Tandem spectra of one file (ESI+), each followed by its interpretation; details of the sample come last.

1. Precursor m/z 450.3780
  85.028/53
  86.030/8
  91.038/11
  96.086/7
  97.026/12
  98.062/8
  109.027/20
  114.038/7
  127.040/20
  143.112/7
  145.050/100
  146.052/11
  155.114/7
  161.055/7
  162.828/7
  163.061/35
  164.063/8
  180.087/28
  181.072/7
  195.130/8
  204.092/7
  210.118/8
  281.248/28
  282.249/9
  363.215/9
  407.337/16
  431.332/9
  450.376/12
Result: Low-mass fragments fit 91.038 C3H7O3+, 85.028 C4H5O2+. Observed at 7.5 min.

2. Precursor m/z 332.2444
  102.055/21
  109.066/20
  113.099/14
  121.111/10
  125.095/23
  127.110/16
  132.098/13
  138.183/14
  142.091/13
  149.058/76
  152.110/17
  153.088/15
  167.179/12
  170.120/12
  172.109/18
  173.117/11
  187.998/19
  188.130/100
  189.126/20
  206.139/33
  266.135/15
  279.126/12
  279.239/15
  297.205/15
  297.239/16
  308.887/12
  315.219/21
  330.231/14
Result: The ion is C17H34NO5+. A better scan would help confirm this. Observed at 5.1 min.

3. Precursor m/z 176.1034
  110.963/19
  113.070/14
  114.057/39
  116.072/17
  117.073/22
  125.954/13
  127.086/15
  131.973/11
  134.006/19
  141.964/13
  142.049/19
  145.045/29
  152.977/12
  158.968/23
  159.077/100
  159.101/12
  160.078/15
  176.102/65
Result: Likely formula C6H13N3O3 ([M+H]+, ion C6H14N3O3+). Observed at 0.8 min.

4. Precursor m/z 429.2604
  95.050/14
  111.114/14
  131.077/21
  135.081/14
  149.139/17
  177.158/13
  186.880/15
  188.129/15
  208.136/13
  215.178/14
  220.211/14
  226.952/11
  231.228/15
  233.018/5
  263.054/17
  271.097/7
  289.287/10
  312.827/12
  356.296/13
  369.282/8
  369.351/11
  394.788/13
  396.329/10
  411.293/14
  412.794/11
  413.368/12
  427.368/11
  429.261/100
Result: Low-mass fragments fit 149.139 C5H17N4O+, 95.050 C6H7O+. Observed at 8.2 min.

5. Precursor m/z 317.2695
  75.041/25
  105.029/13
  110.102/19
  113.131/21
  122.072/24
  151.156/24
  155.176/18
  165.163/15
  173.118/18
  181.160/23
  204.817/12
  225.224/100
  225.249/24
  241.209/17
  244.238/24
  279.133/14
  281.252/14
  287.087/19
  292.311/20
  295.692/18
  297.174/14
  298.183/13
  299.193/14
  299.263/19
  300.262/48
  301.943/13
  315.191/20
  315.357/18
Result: The ion is C18H37O4+. A better scan would help confirm this. Much of the strong signal is not assigned to this ion. Observed at 7.1 min.

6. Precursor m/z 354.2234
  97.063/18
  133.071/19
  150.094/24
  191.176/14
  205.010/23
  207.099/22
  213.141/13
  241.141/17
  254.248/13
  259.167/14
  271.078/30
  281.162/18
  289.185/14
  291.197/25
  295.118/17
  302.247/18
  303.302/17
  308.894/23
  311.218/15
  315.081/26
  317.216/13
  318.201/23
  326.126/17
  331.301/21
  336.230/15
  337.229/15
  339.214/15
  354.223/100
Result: Ion formula probably C17H33NNaO5+. Another ion of the same compound would help confirm this. Observed at 5.1 min.

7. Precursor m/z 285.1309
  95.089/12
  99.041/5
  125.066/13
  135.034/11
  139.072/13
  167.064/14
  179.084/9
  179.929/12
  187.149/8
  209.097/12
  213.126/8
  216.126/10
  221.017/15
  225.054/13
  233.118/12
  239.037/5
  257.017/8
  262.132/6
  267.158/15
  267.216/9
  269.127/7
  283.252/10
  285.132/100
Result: Ion formula probably C12H22NaO6+. Another ion of the same compound would help confirm this. Much of the strong signal is not assigned to this ion. Observed at 3.0 min.

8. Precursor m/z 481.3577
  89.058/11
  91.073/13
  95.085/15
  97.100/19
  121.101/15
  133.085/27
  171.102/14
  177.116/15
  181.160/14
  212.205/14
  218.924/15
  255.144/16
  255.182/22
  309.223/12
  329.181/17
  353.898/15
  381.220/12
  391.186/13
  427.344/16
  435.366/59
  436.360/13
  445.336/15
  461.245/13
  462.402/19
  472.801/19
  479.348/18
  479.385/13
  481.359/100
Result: Neutral losses: 2 H2O to 445.336. Low-mass fragments fit 97.100 C7H13+. Observed at 8.1 min.

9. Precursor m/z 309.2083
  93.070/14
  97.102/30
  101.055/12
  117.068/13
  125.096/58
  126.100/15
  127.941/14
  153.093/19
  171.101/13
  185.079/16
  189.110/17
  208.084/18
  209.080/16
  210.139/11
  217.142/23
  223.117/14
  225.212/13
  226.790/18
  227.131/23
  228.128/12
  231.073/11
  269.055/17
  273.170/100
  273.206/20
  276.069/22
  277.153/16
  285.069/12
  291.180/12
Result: Low-mass fragments fit 97.102 C7H13+, 93.070 C7H9+. Observed at 4.1 min.

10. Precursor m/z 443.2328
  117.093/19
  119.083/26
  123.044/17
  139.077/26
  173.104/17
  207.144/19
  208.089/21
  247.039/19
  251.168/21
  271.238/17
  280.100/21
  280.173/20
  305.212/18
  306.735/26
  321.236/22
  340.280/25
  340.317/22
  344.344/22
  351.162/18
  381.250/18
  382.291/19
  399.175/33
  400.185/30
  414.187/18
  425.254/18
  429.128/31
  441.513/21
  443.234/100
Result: Ion formula probably C28H31N2O3+. Much of the strong signal is not assigned to this ion. Observed at 5.2 min.

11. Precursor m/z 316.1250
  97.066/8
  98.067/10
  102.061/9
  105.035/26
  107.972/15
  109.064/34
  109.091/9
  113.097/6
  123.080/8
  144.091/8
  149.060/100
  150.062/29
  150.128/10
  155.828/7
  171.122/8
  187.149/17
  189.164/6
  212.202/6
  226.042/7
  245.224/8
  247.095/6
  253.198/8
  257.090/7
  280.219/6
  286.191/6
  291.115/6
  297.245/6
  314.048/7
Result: Low-mass fragments fit 150.128 C10H16N+, 97.066 C6H9O+. Observed at 5.7 min.

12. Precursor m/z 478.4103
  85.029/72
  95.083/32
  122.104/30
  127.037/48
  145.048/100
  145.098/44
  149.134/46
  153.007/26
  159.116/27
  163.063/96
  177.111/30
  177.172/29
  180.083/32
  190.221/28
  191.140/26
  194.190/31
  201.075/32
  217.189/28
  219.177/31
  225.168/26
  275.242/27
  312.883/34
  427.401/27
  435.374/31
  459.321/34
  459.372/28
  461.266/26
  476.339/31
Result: Ion formula probably C26H56NO6+. Much of the strong signal is not assigned to this ion. Observed at 8.1 min.

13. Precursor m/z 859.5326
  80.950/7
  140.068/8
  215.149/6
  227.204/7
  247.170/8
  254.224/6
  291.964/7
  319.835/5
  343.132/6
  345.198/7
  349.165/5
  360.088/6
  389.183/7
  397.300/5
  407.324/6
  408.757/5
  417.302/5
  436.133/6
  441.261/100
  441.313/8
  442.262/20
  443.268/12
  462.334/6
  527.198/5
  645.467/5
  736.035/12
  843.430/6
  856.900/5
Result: Likely formula C25H38O5 ([2M+Na]+, ion C50H76NaO10+). Another ion of the same compound would help confirm this. Estimated probability 0.75. Observed at 8.2 min.
Peak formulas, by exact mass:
  m/z 247.170 C16H23O2+
  m/z 389.183 C18H29O9+
  m/z 417.302 C26H41O4+

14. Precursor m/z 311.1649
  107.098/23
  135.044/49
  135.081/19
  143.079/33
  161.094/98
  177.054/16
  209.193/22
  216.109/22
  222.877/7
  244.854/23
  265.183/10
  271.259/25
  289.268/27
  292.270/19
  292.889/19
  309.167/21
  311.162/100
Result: [M+H]+ of C20H22O3; best candidate, uncertain: Avobenzone, COc1ccc(C(=O)CC(=O)c2ccc(C(C)(C)C)cc2)cc1. Observed at 8.1 min.

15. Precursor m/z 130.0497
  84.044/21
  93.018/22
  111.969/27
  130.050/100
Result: Likely formula C5H7NO3 ([M+H]+, ion C5H8NO3+). Observed at 0.8 min.

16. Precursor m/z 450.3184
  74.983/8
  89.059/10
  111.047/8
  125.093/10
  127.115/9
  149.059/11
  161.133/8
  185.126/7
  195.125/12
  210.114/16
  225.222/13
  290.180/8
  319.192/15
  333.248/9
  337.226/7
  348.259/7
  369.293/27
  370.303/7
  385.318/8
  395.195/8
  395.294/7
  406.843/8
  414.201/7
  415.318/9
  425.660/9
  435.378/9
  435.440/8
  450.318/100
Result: Ion formula probably C24H45NNaO5+. Another ion of the same compound would help confirm this. Observed at 7.1 min.

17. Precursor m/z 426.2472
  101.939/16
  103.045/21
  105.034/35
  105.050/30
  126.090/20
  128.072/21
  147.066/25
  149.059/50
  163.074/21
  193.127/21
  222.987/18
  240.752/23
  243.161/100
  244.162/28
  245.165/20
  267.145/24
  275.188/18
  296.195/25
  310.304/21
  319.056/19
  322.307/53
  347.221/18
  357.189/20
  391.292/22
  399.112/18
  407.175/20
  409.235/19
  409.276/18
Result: Low-mass fragments fit 128.072 C6H10NO2+. Observed at 6.3 min.

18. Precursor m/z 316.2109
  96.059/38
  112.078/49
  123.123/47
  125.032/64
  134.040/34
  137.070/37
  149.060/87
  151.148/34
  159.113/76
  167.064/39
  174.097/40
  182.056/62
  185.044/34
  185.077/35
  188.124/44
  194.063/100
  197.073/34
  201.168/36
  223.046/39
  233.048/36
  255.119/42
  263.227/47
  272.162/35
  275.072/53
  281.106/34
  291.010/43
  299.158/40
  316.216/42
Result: Ion formula probably C16H30NO5+. This spectrum alone may not be enough to confirm it. Much of the strong signal is not assigned to this ion. Observed at 2.3 min.

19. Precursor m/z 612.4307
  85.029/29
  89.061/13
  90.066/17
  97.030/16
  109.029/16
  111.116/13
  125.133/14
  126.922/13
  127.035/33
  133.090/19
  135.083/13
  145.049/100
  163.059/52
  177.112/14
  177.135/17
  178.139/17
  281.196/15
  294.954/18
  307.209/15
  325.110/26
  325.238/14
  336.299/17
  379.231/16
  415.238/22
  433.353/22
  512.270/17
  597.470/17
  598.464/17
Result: Ion formula probably C30H62NO11+. Estimated probability 0.57. Observed at 6.7 min.
Peak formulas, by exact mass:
  m/z 85.029 C4H5O2+
  m/z 89.061 C4H9O2+
  m/z 97.030 C5H5O2+
  m/z 109.029 C6H5O2+
  m/z 111.116 C8H15+
  m/z 125.133 C9H17+
  m/z 145.049 C6H9O4+
  m/z 163.059 C6H11O5+
  m/z 177.112 C8H17O4+
  m/z 281.196 C13H29O6+
  m/z 307.209 C15H31O6+
  m/z 325.110 C12H21O10+
  m/z 325.238 C19H33O4+
  m/z 379.231 C18H35O8+
  m/z 433.353 C24H49O6+

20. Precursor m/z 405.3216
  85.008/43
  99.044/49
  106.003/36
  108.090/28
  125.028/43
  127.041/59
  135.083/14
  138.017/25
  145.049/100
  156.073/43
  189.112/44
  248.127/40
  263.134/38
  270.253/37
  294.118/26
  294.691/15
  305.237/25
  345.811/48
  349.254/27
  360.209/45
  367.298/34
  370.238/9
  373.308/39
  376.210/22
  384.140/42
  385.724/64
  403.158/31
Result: Ion formula probably C22H45O6+. Much of the strong signal is not assigned to this ion. Observed at 6.1 min.

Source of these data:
Sample origin: Homo sapiens
Acquired on: maXis
Study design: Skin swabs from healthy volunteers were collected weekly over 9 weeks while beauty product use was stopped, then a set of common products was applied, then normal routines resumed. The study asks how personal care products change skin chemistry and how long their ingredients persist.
Sample: method: C18 positive ESI, maXis Q-TOF; clinical group: healthy; material: skin swab, Face; treatment: common beauty products applied; time: week 5.5
Data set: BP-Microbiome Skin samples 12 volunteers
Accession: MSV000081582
